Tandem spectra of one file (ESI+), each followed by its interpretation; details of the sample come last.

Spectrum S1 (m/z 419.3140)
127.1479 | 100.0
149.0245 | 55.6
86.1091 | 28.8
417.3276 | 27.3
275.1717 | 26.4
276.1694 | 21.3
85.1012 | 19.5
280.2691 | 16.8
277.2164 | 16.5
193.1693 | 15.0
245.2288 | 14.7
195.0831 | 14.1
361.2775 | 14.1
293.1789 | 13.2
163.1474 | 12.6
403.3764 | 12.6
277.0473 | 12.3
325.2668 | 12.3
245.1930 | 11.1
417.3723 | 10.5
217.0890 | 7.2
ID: Peaks explained: 277.2164 C18H29O2+, 163.1474 C12H19+, 127.1479 C9H19+, 85.1012 C6H13+. Ion C26H43O4+, likely [M+H]+ of C26H42O4; structure open. RT = 8.8 min

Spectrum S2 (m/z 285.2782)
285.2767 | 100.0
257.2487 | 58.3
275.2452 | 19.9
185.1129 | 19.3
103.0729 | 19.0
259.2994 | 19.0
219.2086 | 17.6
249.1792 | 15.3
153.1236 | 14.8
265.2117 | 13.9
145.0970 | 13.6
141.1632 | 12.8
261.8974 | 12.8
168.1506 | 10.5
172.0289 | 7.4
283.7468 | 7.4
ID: Main product ions: 257.2487 C16H33O2+, 219.2086 C16H27+, 141.1632 C10H21+. Tentatively ethyl hexadecanoate, CCCCCCCCCCCCCCCC(=O)OCC or a related isomer (C18H36O2, [M+H]+). RT = 8.8 min

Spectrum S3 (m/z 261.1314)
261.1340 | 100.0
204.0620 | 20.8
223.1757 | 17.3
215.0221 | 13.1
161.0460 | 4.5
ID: Best ion formula, uncertain: C12H21O6+. A better scan would help confirm this. RT = 8.8 min

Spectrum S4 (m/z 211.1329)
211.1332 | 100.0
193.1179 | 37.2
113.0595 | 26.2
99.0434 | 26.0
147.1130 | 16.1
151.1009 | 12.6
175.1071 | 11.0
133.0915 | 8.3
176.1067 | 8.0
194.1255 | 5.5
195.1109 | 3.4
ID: Composition C12H19O3+; not identified further. A better scan would help confirm this. RT = 8.9 min

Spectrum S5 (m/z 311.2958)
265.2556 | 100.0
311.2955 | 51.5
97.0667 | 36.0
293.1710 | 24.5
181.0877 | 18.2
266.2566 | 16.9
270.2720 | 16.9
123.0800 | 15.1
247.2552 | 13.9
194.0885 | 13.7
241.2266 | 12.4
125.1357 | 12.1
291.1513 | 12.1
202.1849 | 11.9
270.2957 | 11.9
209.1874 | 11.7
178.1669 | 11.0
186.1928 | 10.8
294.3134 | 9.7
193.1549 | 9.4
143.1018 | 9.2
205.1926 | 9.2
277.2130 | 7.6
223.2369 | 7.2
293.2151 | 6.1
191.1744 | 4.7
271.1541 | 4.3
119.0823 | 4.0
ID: Precursor loses C2H6O to 265.2556. Composition C20H39O2+; not identified further. A better scan would help confirm this. Much of the strong signal is not assigned to this ion. RT = 8.9 min

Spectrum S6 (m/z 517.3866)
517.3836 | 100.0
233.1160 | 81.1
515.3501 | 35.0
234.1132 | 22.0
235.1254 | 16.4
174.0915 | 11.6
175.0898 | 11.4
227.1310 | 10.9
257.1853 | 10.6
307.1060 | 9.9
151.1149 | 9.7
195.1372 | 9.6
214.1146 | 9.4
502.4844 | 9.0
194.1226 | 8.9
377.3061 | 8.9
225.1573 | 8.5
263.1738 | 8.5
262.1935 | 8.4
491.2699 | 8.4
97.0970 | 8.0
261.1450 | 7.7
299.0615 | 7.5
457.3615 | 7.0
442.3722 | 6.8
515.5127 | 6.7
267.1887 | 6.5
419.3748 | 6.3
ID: Composition C30H54NaO5+; not identified further. A better scan would help confirm this. RT = 8.9 min

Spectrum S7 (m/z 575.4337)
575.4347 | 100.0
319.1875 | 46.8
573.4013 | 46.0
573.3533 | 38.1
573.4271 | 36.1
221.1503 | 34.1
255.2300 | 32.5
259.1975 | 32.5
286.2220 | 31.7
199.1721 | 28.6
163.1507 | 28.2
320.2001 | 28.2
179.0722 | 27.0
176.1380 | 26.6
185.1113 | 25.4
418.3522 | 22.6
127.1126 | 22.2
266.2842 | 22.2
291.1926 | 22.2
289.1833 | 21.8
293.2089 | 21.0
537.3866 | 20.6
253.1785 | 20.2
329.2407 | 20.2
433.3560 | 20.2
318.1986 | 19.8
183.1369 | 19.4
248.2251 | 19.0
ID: Best ion formula, uncertain: C35H59O6+. A better scan would help confirm this. Much of the strong signal is not assigned to this ion. RT = 8.9 min

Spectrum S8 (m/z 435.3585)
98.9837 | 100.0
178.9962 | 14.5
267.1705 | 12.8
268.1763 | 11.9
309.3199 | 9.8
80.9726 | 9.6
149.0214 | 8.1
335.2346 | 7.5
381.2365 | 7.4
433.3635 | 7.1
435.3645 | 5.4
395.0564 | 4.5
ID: Main product ions: 335.2346 C17H36O4P+, 267.1705 C12H28O4P+, 98.9837 H4O4P+, 80.9726 H2O3P+. Tentatively Tris(2-ethylhexyl)phosphate, CCCCC(CC)COP(=O)(OCC(CC)CCCC)OCC(CC)CCCC or a related isomer (C24H51O4P, [M+H]+). Class: Organic phosphoric acids and derivatives. (p = 0.65). RT = 8.9 min.
Candidates for C24H51O4P [M+H]+, with the chance of each: Tris(2-ethylhexyl)phosphate, CCCCC(CC)COP(=O)(OCC(CC)CCCC)OCC(CC)CCCC, p=43%; something else, p=57%

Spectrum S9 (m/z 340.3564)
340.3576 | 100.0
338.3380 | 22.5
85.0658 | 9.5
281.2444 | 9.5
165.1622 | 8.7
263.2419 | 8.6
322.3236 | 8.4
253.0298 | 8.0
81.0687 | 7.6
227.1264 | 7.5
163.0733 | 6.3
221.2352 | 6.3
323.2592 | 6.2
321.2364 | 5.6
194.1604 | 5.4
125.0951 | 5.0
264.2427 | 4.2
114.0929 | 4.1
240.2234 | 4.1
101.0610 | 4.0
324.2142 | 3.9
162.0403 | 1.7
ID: Peaks explained: 165.1622 C12H21+, 125.0951 C8H13O+, 85.0658 C5H9O+, 81.0687 C6H9+. Best ion formula, uncertain: C22H46NO+. RT = 8.9 min

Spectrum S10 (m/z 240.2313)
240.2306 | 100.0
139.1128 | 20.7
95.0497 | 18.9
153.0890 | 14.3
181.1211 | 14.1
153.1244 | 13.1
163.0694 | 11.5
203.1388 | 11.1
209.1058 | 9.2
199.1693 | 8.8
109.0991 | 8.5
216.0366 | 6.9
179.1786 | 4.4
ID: Best ion formula, uncertain: C15H30NO+. A better scan would help confirm this. RT = 9.0 min

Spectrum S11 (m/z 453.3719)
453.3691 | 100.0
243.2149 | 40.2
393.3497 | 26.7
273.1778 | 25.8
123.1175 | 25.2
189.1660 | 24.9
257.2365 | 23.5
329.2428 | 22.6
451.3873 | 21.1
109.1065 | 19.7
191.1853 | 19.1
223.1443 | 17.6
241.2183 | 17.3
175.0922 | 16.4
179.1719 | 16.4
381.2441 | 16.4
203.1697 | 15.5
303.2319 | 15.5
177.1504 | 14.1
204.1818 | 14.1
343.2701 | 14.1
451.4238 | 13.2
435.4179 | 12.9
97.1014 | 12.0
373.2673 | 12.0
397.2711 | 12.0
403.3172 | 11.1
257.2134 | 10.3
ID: Precursor loses C2H4O2 to 393.3497. Fragments: 393.3497 C29H45+, 303.2319 C20H31O2+, 123.1175 C9H15+, 97.1014 C7H13+. Best ion formula, uncertain: C31H49O2+. Much of the strong signal is not assigned to this ion. RT = 9.0 min

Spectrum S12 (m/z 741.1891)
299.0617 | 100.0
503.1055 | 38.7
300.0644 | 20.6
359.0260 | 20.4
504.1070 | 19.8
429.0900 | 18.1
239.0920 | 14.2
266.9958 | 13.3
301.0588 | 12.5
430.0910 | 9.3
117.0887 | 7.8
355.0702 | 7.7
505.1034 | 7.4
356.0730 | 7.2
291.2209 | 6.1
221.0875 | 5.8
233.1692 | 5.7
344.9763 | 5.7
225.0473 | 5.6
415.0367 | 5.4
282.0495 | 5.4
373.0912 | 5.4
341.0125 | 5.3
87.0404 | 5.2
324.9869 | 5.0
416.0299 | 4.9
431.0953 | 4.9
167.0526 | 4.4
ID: Likely siloxane background ion. (p = 0.95). RT = 9.1 min

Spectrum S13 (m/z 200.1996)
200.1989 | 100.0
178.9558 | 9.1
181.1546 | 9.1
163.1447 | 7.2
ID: Best ion formula, uncertain: C12H26NO+. A better scan would help confirm this. RT = 9.2 min

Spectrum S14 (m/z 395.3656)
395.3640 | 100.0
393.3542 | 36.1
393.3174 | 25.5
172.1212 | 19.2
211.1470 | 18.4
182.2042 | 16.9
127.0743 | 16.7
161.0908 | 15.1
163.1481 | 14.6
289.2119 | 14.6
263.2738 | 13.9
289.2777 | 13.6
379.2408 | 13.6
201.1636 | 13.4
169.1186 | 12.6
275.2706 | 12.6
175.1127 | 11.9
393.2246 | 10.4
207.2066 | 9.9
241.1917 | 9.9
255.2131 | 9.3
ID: Best ion formula, uncertain: C29H47+. A better scan would help confirm this. RT = 9.2 min

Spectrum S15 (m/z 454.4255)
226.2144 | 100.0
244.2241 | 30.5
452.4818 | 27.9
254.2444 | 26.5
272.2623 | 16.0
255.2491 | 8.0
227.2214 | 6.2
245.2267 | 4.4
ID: Best ion formula, uncertain: C28H56NO3+. A better scan would help confirm this. Much of the strong signal is not assigned to this ion. RT = 9.2 min

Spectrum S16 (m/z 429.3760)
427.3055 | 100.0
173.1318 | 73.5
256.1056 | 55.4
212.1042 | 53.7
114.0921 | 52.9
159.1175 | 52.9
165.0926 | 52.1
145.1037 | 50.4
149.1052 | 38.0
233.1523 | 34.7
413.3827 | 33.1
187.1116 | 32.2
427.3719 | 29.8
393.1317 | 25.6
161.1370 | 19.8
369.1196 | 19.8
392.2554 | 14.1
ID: By mass alone: 159.1175 C12H15+, 114.0921 C6H12NO+. No formula scored well. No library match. RT = 9.2 min

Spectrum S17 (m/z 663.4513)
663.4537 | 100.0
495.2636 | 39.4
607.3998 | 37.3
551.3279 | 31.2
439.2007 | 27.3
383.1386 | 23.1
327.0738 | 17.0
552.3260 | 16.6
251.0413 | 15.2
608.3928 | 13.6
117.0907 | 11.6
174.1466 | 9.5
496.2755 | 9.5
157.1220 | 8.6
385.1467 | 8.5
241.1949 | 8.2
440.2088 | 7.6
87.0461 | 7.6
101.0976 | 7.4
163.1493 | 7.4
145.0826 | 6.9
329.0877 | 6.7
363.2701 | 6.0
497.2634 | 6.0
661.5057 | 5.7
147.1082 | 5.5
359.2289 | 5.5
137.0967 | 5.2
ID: Peaks explained: 551.3279 C34H48O4P+, 495.2636 C30H40O4P+. Tentatively Tris(2,4-di-tert-butylphenyl)phosphate, CC(C)(C)c1ccc(OP(=O)(Oc2ccc(C(C)(C)C)cc2C(C)(C)C)Oc2ccc(C(C)(C)C)cc2C(C)(C)C)c(C(C)(C)C)c1 (C42H63O4P, [M+H]+). RT = 9.2 min

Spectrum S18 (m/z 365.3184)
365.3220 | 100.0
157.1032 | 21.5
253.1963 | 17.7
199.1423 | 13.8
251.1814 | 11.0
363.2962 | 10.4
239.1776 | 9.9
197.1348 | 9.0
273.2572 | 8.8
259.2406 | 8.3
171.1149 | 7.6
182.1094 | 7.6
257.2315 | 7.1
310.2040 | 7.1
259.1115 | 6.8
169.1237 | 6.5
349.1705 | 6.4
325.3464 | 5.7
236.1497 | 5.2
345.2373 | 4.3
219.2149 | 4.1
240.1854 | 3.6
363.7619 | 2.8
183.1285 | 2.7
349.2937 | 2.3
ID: Best ion formula, uncertain: C27H41+. A better scan would help confirm this. RT = 9.2 min

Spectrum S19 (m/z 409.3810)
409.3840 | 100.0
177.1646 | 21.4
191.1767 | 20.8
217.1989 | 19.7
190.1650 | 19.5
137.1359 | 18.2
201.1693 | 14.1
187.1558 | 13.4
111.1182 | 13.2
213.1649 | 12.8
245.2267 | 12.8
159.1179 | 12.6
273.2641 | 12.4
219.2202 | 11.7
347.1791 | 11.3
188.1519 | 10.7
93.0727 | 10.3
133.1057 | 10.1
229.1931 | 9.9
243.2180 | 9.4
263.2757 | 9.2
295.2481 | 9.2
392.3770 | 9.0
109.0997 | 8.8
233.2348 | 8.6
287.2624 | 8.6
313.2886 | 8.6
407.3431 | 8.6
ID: Best ion formula, uncertain: C30H49+. A better scan would help confirm this. RT = 9.2 min

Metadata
Sample origin: Homo sapiens
Mass spectrometer: maXis
Preparation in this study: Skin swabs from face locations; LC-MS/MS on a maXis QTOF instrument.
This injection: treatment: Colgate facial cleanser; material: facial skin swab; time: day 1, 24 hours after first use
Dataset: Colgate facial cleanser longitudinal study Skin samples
